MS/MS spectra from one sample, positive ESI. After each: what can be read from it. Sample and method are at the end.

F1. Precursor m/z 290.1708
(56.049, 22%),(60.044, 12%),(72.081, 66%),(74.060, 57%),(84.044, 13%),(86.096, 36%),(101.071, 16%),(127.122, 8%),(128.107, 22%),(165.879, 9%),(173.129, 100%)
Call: [M+H]+ of C12H23N3O5; a weak lead is Thr-Val-Ala, CC(NC(=O)C(NC(=O)C(N)C(C)O)C(C)C)C(=O)O or something close to it. RT = 7.2 min CE 50.
Annotated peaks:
- 56.049 C3H6N+
- 60.044 C2H6NO+
- 72.081 C4H10N+
- 74.060 C3H8NO+
- 84.044 C4H6NO+
- 86.096 C5H12N+
- 101.071 C4H9N2O+
- 127.122 C7H15N2+
- 128.107 C7H14NO+
- 173.129 C8H17N2O2+
Candidates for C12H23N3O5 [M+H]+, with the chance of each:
- 0.60 Thr-Val-Ala, CC(NC(=O)C(NC(=O)C(N)C(C)O)C(C)C)C(=O)O
- 0.40 other

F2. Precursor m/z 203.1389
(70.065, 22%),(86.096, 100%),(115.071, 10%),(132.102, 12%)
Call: Likely formula C9H18N2O3 ([M+H]+, ion C9H19N2O3+). Likely class: Carboxylic acids and derivatives. RT = 7.2 min CE 50.
Annotated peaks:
- 70.065 C4H8N+
- 86.096 C5H12N+
- 132.102 C6H14NO2+
Candidates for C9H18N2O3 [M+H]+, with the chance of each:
- 0.42 Ala-Ile, CCC(C)C(NC(=O)C(C)N)C(=O)O
- 0.04 Ala-Leu, CC(C)CC(NC(=O)C(C)N)C(=O)O
- 0.04 H-ile-ala-oh, CCC(C)C(N)C(=O)NC(C)C(=O)O
- 0.50 other

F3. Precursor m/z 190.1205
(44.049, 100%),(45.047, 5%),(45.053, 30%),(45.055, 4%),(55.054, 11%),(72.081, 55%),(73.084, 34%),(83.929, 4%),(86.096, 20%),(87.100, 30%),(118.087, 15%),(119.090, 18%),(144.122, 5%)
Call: Small ions: 118.087 C5H12NO2+, 86.096 C5H12N+, 72.081 C4H10N+, 55.054 C4H7+, 44.049 C2H6N+. No confident formula. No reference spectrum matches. The spectrum may be mixed. RT = 7.2 min CE 50.

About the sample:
Instrument: Thermo Orbitrap Exploris 240
Run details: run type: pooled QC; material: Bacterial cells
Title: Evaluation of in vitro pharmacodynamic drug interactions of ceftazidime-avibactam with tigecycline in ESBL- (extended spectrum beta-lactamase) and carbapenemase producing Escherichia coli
